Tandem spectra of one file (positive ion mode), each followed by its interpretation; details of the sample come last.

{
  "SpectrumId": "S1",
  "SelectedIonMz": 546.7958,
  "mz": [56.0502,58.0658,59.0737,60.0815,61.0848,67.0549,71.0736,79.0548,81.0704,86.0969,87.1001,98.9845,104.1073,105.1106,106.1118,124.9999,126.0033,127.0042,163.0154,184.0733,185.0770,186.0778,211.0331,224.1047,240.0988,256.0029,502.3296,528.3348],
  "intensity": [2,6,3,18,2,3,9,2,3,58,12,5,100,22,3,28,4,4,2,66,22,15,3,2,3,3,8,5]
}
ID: Low-mass fragments fit 104.1073 C5H14NO+, 86.0969 C5H12N+, 60.0815 C3H10N+, 58.0658 C3H8N+. Often a marker: 104.1073 (choline); isomers are possible. Retention time: 6.4 min.

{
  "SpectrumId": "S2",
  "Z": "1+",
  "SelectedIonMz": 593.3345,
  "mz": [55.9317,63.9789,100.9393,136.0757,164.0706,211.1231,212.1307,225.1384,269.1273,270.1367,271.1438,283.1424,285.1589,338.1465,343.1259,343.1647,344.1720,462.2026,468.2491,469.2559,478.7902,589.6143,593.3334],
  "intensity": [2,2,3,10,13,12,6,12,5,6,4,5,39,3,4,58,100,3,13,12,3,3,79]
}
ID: Likely formula C33H44N4O6 ([M+H]+, ion C33H45N4O6+). Likely class: Tetrapyrroles and derivatives. Retention time: 4.3 min.
Peak formulas, by exact mass: m/z 136.0757 C8H10NO+; m/z 164.0706 C9H10NO2+; m/z 211.1231 C14H15N2+; m/z 225.1384 C15H17N2+; m/z 271.1438 C16H19N2O2+; m/z 285.1589 C14H23NO5+•; m/z 343.1647 C19H23N2O4+; m/z 468.2491 C26H34N3O5+ loss of C7H11NO; m/z 593.3334 C33H45N4O6+ (precursor)
Ranked candidates for C33H44N4O6 [M+H]+: CCC1=C(C)C(CC2=NC(=Cc3[nH]c(CC4NC(=O)C(C)C4CC)c(C)c3CCC(=O)O)C(CCC(=O)O)=C2C)NC1=O (in silico): 0.17; something else: 0.83

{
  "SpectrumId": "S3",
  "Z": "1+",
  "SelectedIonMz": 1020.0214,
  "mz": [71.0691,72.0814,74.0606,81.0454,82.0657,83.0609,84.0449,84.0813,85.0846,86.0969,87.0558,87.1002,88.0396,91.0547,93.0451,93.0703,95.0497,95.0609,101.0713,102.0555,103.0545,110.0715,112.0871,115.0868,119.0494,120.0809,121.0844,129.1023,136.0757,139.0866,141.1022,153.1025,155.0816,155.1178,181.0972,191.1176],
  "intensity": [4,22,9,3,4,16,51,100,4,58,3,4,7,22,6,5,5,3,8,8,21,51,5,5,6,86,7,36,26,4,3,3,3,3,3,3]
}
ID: Low-mass fragments fit 120.0809 C8H10N+, 112.0871 C5H10N3+, 110.0715 C5H8N3+, 103.0545 C8H7+, 102.0555 C4H8NO2+, 101.0713 C4H9N2O+, 95.0497 C6H7O+, 93.0451 C5H5N2+, 91.0547 C7H7+, 88.0396 C3H6NO2+, 86.0969 C5H12N+, 84.0813 C5H10N+, 84.0449 C4H6NO+, 83.0609 C4H7N2+, 74.0606 C3H8NO+, 72.0814 C4H10N+. Often a marker: 120.0809 (phenylalanine immonium), 110.0715 (histidine immonium), 91.0547 (benzyl or tropylium); isomers are possible. Retention time: 4.6 min.

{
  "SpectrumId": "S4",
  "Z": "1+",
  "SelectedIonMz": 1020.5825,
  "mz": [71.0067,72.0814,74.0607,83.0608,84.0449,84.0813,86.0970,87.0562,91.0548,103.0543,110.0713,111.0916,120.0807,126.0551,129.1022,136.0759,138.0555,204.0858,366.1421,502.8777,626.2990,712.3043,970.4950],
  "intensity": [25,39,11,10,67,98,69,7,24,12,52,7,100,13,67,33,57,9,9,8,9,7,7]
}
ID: Low-mass fragments fit 138.0555 C7H8NO2+, 136.0759 C8H10NO+, 120.0807 C8H10N+, 111.0916 C6H11N2+, 110.0713 C5H8N3+, 103.0543 C8H7+, 91.0548 C7H7+, 87.0562 C3H7N2O+, 86.0970 C5H12N+, 84.0813 C5H10N+, 84.0449 C4H6NO+, 83.0608 C4H7N2+, 74.0607 C3H8NO+, 72.0814 C4H10N+. Often a marker: 136.0759 (tyrosine immonium), 120.0807 (phenylalanine immonium), 110.0713 (histidine immonium); isomers are possible. Retention time: 5.8 min.

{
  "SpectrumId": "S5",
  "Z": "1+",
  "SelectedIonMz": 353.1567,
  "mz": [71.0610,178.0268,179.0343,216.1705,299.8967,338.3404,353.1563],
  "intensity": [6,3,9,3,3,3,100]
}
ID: Best ion formula, uncertain: C16H26NaO7+. Retention time: 4.1 min.

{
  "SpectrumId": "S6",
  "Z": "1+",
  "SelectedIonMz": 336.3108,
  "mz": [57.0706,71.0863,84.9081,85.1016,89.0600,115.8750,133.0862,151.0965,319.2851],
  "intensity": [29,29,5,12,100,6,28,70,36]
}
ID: [M+NH4]+ of C18H38O4; probably Triethylene Glycol Monododecyl Ether, CCCCCCCCCCCCOCCOCCOCCO or a near isomer. Likely class: Organooxygen compounds. Retention time: 7.5 min.
Peak formulas, by exact mass: m/z 57.0706 C4H9+; m/z 71.0863 C5H11+; m/z 85.1016 C6H13+; m/z 151.0965 C6H15O4+ loss of C12H27N; m/z 319.2851 C18H39O4+ loss of NH3
Ranked candidates for C18H38O4 [M+NH4]+: Triethylene Glycol Monododecyl Ether, CCCCCCCCCCCCOCCOCCOCCO: 0.78; 2-[2-[2-(10-methylundecoxy)ethoxy]ethoxy]ethanol, CC(C)CCCCCCCCCOCCOCCOCCO: 0.03; something else: 0.19

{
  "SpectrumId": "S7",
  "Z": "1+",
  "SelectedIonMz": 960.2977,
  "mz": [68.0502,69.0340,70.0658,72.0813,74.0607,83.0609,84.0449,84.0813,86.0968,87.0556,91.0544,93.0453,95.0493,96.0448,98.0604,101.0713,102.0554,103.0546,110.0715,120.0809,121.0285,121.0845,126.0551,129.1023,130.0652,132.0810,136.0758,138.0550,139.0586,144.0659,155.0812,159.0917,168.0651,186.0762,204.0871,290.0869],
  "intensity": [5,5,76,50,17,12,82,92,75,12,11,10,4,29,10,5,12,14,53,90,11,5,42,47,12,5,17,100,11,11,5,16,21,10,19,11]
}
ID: Low-mass fragments fit 159.0917 C10H11N2+, 144.0659 C6H10NO3+, 132.0810 C9H10N+, 130.0652 C9H8N+, 126.0551 C6H8NO2+, 120.0809 C8H10N+, 110.0715 C5H8N3+, 103.0546 C8H7+, 102.0554 C4H8NO2+, 98.0604 C5H8NO+, 96.0448 C5H6NO+, 93.0453 C5H5N2+, 91.0544 C7H7+, 87.0556 C3H7N2O+, 86.0968 C5H12N+, 84.0813 C5H10N+, 84.0449 C4H6NO+, 83.0609 C4H7N2+, 74.0607 C3H8NO+, 72.0813 C4H10N+, 70.0658 C4H8N+. Often a marker: 159.0917 (tryptophan immonium), 120.0809 (phenylalanine immonium), 110.0715 (histidine immonium); isomers are possible. Retention time: 5.2 min.

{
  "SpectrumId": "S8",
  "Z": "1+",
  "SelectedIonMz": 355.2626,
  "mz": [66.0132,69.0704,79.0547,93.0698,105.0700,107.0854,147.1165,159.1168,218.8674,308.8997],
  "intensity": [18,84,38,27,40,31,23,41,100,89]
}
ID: Best ion formula, uncertain: C24H35O2+. This scan alone may not settle the call. Retention time: 5.1 min.
Peak formulas, by exact mass: m/z 69.0704 C5H9+; m/z 79.0547 C6H7+; m/z 93.0698 C7H9+; m/z 105.0700 C8H9+; m/z 107.0854 C8H11+; m/z 147.1165 C11H15+; m/z 159.1168 C12H15+ loss of C12H20O2

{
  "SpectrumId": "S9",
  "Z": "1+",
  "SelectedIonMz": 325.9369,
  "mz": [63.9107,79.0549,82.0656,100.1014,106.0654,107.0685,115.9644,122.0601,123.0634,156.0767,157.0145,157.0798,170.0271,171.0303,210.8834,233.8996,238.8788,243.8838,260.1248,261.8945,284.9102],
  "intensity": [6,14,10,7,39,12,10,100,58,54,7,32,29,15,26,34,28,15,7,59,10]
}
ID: Reads as inorganic or metal-containing ion. This scan alone may not settle the call. Retention time: 4.8 min.

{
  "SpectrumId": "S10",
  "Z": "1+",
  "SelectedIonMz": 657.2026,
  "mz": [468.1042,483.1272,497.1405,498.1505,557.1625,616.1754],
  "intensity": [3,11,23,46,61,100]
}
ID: Candidate ion formulas, none certain: C42H29N2O6+ (94% of fragment height). Retention time: 5.9 min.

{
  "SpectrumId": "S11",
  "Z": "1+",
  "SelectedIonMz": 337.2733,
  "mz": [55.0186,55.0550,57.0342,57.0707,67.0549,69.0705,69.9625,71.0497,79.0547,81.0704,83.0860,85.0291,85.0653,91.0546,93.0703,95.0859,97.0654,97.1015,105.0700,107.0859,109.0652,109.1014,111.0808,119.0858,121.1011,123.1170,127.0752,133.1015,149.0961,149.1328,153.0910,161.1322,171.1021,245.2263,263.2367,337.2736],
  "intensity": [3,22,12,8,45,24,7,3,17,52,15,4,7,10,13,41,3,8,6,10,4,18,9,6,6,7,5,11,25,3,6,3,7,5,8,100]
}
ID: Tentatively the lipid MG 18:2 (C21H38O4, [M+H-H2O]+). Retention time: 7.8 min.
Peak formulas, by exact mass: m/z 55.0186 C3H3O+; m/z 55.0550 C4H7+; m/z 57.0342 C3H5O+; m/z 57.0707 C4H9+; m/z 67.0549 C5H7+; m/z 69.0705 C5H9+; m/z 71.0497 C4H7O+; m/z 79.0547 C6H7+; m/z 81.0704 C6H9+; m/z 83.0860 C6H11+; m/z 85.0291 C4H5O2+; m/z 85.0653 C5H9O+; m/z 91.0546 C7H7+; m/z 93.0703 C7H9+; m/z 95.0859 C7H11+; m/z 97.0654 C6H9O+; m/z 97.1015 C7H13+; m/z 105.0700 C8H9+; m/z 107.0859 C8H11+; m/z 109.0652 C7H9O+; m/z 109.1014 C8H13+; m/z 111.0808 C7H11O+; m/z 119.0858 C9H11+; m/z 121.1011 C9H13+; m/z 123.1170 C9H15+; m/z 127.0752 C7H11O2+; m/z 133.1015 C10H13+; m/z 149.0961 C10H13O+ loss of C11H24O2; m/z 149.1328 C11H17+ loss of C10H20O3; m/z 153.0910 C9H13O2+ loss of C12H24O; m/z 161.1322 C12H17+ loss of C9H20O3; m/z 171.1021 C9H15O3+ loss of C12H22; m/z 245.2263 C18H29+ loss of C3H8O3; m/z 263.2367 C18H31O+ loss of C3H6O2; m/z 337.2736 C21H37O3+ (precursor)

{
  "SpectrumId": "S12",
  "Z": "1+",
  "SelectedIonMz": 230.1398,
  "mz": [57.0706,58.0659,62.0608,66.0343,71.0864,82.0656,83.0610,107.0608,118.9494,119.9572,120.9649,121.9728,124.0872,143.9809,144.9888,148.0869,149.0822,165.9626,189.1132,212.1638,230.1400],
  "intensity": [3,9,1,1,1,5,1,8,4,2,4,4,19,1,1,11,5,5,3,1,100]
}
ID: Best ion formula, uncertain: C12H16N5+. Retention time: 8.0 min.
Peak formulas, by exact mass: m/z 57.0706 C4H9+ loss of C8H7N5; m/z 58.0659 C3H8N+ loss of C9H8N4; m/z 66.0343 C4H4N+ loss of C8H12N4; m/z 71.0864 C5H11+ loss of C7H5N5; m/z 82.0656 C5H8N+ loss of C7H8N4; m/z 83.0610 C4H7N2+ loss of C8H9N3; m/z 107.0608 C6H7N2+ loss of C6H9N3; m/z 124.0872 C6H10N3+ loss of C6H6N2; m/z 148.0869 C8H10N3+ loss of C4H6N2; m/z 149.0822 C7H9N4+ loss of C5H7N; m/z 189.1132 C10H13N4+ loss of C2H3N; m/z 230.1400 C12H16N5+ (precursor)

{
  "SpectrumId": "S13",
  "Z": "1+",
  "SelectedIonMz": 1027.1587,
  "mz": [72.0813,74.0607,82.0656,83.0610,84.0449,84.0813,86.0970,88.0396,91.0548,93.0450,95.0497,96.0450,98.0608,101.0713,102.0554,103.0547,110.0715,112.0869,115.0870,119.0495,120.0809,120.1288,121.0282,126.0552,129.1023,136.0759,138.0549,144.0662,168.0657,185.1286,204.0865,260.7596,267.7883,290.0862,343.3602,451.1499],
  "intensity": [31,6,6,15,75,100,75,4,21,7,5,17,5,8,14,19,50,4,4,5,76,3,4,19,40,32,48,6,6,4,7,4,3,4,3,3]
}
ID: Low-mass fragments fit 144.0662 C6H10NO3+, 126.0552 C6H8NO2+, 120.0809 C8H10N+, 110.0715 C5H8N3+, 103.0547 C8H7+, 102.0554 C4H8NO2+, 101.0713 C4H9N2O+, 98.0608 C5H8NO+, 96.0450 C5H6NO+, 95.0497 C6H7O+, 93.0450 C5H5N2+, 91.0548 C7H7+, 86.0970 C5H12N+, 84.0813 C5H10N+, 84.0449 C4H6NO+, 83.0610 C4H7N2+, 82.0656 C5H8N+, 74.0607 C3H8NO+, 72.0813 C4H10N+. Often a marker: 120.0809 (phenylalanine immonium), 110.0715 (histidine immonium), 91.0548 (benzyl or tropylium); isomers are possible. Retention time: 5.1 min.

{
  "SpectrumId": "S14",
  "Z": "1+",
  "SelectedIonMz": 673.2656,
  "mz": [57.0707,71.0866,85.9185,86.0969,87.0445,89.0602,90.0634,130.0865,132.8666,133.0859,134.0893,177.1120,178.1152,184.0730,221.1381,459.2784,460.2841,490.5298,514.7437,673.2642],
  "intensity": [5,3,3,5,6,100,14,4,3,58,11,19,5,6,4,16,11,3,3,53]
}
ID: Low-mass fragments fit 89.0602 C4H9O2+, 87.0445 C4H7O2+, 86.0969 C5H12N+. Often a marker: 89.0602 (polyethylene glycol unit); isomers are possible. Retention time: 8.0 min.

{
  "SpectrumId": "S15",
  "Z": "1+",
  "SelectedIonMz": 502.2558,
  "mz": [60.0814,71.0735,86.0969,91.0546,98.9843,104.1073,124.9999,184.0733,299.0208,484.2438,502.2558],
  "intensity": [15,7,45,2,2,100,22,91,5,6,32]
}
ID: Likely formula C24H40NO8P ([M+H]+, ion C24H41NO8P+). Likely class: Glycerophospholipids. Retention time: 4.7 min.
Peak formulas, by exact mass: m/z 60.0814 C3H10N+; m/z 86.0969 C5H12N+; m/z 104.1073 C5H14NO+; m/z 124.9999 C2H6O4P+; m/z 184.0733 C5H15NO4P+; m/z 502.2558 C24H41NO8P+ (precursor)

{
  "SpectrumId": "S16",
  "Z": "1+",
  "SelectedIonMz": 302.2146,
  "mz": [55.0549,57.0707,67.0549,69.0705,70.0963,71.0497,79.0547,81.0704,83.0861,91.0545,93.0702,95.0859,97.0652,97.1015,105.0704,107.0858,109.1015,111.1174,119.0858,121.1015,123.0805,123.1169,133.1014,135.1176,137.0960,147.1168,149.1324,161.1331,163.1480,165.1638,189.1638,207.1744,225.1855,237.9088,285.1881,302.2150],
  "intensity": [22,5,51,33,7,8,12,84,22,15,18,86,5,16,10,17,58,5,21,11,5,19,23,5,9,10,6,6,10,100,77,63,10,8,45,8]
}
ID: Best ion formula, uncertain: C16H32NO2S+. Retention time: 5.4 min.
Peak formulas, by exact mass: m/z 55.0549 C4H7+; m/z 57.0707 C4H9+; m/z 67.0549 C5H7+; m/z 69.0705 C5H9+; m/z 71.0497 C4H7O+; m/z 79.0547 C6H7+; m/z 81.0704 C6H9+; m/z 83.0861 C6H11+; m/z 91.0545 C7H7+; m/z 93.0702 C7H9+; m/z 95.0859 C7H11+; m/z 97.0652 C6H9O+; m/z 97.1015 C7H13+; m/z 105.0704 C8H9+ loss of C8H23NO2S; m/z 107.0858 C8H11+ loss of C8H21NO2S; m/z 109.1015 C8H13+ loss of C8H19NO2S; m/z 111.1174 C8H15+ loss of C8H17NO2S; m/z 119.0858 C9H11+ loss of C7H21NO2S; m/z 121.1015 C9H13+ loss of C7H19NO2S; m/z 123.0805 C8H11O+ loss of C8H21NOS; m/z 123.1169 C9H15+ loss of C7H17NO2S; m/z 133.1014 C10H13+ loss of C6H19NO2S; m/z 135.1176 C10H15+ loss of C6H17NO2S; m/z 137.0960 C9H13O+ loss of C7H19NOS; m/z 147.1168 C11H15+ loss of C5H17NO2S; m/z 149.1324 C11H17+ loss of C5H15NO2S; m/z 161.1331 C12H17+ loss of C4H15NO2S; m/z 163.1480 C12H19+ loss of C4H13NO2S; m/z 165.1638 C12H21+ loss of C4H11NO2S; m/z 189.1638 C14H21+ loss of C2H11NO2S; m/z 207.1744 C14H23O+ loss of C2H9NOS; m/z 225.1855 C14H25O2+ loss of C2H7NS; m/z 285.1881 C16H29O2S+ loss of NH3; m/z 302.2150 C16H32NO2S+ (precursor)

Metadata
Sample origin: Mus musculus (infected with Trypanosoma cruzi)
Instrument: Q Exactive
Method: polar C18, positive mode, Q Exactive
Material: blood plasma
Latitude and longitude as deposited: 35.19 N, 97.44 W
Health: acute Chagas disease
Extract: methanol (100%)
Treatment: benznidazole
Dataset: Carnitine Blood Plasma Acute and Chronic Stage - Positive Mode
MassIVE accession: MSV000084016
